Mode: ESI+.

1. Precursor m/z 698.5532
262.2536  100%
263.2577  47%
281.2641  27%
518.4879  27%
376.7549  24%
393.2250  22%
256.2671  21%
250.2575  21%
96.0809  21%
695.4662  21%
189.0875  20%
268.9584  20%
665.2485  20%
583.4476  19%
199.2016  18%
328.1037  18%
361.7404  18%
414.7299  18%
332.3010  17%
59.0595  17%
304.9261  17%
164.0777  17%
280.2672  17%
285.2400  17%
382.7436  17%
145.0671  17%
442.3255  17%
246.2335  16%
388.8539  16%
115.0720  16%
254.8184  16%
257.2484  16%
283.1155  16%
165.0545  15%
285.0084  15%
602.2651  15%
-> Main product ions: 262.2536 C18H32N+, 257.2484 C16H33O2+, 165.0545 C9H9O3+, 96.0809 C6H10N+. Tentatively the lipid HexCer 34:2;O2 (C40H75NO8, [M+H]+). Some main peaks are unassigned, so the spectrum may be mixed. It comes off at 577 s.

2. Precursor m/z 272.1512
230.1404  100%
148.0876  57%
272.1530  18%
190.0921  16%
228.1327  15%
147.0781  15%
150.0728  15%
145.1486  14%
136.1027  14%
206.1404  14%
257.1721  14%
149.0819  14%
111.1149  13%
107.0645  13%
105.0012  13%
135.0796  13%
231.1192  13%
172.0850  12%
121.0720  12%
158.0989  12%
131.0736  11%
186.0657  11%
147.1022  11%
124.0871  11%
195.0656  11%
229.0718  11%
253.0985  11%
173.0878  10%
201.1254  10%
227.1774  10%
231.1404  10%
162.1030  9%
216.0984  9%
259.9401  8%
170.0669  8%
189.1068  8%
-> Precursor loses C2H2O to 230.1404. Fragments with one fitting formula: 147.1022 C7H15O3+. It comes off at 765 s.

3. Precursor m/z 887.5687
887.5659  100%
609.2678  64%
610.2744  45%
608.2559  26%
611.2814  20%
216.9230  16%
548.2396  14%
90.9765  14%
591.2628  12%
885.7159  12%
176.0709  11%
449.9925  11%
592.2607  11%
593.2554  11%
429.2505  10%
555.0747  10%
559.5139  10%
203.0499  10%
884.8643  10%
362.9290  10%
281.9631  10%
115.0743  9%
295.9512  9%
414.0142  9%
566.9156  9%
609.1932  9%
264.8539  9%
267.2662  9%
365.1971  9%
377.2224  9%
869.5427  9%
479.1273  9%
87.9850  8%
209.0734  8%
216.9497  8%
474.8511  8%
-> Assigned ions: 609.2678 C35H37N4O6+, 591.2628 C35H35N4O5+, 176.0709 C10H10NO2+. Ion formula probably C55H75N4O6+. It comes off at 731 s.

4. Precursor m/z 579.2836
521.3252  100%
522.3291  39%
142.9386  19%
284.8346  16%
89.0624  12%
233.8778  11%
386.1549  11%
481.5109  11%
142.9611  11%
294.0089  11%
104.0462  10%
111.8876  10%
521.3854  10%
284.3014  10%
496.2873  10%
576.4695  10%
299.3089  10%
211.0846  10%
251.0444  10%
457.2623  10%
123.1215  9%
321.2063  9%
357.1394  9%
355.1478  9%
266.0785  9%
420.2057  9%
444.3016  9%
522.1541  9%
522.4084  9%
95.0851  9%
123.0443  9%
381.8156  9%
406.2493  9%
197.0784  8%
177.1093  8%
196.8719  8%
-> Fragments with one fitting formula: 123.0443 C7H7O2+, 95.0851 C7H11+. It comes off at 588 s.

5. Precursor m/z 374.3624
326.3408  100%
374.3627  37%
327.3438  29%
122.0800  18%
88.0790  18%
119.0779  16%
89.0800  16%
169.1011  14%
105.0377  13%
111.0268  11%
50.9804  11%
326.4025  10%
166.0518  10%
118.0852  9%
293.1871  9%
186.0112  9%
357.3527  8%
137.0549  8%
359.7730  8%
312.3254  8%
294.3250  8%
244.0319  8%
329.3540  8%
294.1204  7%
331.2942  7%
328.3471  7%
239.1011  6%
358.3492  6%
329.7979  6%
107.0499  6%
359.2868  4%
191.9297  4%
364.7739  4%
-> Ion formula probably C22H48NO3+. It comes off at 396 s.

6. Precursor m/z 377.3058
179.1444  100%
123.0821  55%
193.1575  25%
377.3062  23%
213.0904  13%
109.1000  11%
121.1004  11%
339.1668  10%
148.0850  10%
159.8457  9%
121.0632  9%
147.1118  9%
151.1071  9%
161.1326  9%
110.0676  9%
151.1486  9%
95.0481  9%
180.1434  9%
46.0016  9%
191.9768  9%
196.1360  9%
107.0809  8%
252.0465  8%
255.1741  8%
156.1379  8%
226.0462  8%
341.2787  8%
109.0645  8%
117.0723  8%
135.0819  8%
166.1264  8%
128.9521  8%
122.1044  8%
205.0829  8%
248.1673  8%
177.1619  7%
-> Ion formula probably C24H41O3+. The call may need more than this one scan. It comes off at 452 s.

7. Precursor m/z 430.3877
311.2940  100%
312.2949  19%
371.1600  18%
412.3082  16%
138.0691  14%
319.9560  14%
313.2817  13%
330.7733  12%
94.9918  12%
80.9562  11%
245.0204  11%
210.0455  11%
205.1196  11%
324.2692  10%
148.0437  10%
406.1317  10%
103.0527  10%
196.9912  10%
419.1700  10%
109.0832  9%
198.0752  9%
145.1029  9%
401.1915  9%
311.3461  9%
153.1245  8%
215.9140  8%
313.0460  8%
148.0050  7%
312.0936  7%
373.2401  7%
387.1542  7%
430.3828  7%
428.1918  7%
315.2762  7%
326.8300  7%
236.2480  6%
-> Ion formula probably C25H52NO4+. Some main peaks are unassigned, so the spectrum may be mixed. It comes off at 405 s.

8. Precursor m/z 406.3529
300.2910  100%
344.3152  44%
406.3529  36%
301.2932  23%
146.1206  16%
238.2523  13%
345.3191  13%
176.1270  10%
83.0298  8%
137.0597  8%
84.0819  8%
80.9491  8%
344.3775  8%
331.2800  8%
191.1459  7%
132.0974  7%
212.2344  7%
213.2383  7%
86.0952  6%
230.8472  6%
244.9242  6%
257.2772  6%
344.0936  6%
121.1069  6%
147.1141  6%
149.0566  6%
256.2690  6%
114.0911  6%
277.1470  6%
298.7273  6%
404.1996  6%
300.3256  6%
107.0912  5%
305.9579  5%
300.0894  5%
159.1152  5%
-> Peaks explained: 344.3152 C20H42NO3+, 300.2910 C18H38NO2+, 137.0597 C8H9O2+, 114.0911 C6H12NO+. Ion formula probably C22H48NO5+. Confidence 0.84. It comes off at 304 s.
Ranked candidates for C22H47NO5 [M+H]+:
  CCCCCCCCCCCCN(CCOCCO)CCOCCOCCO, p=18%
  something else, p=82%

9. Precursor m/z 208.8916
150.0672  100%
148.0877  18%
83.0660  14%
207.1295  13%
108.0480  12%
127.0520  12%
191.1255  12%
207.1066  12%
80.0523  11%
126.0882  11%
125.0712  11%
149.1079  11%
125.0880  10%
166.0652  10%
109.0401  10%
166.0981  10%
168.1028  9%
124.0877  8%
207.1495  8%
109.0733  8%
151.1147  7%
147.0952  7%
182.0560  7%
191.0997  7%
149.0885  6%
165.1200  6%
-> Unassigned. It comes off at 723 s.

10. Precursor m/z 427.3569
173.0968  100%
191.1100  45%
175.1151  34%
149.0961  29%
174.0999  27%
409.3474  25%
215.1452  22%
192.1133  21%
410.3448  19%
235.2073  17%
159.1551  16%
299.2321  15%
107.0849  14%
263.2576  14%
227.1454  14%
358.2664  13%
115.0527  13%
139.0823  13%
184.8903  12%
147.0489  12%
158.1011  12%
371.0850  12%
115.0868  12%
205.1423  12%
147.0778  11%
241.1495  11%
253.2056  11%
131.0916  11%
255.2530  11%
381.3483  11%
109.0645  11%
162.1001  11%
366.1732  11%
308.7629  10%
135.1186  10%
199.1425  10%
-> Precursor loses H2O to 409.3474. Peaks explained: 173.0968 C12H13O+, 149.0961 C10H13O+. Ion formula C29H47O2+; adduct and structure open. Some main peaks are unassigned, so the spectrum may be mixed. It comes off at 528 s.

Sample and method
Species named by the depositors: Porites
Instrument: maXis
Study design: Metabolomics of coral and algal interface samples, with Porites coral listed as the organism. Blanks and pooled QC runs are included.
Method: maXis QTOF
Title: Coral Interface Metabolomics
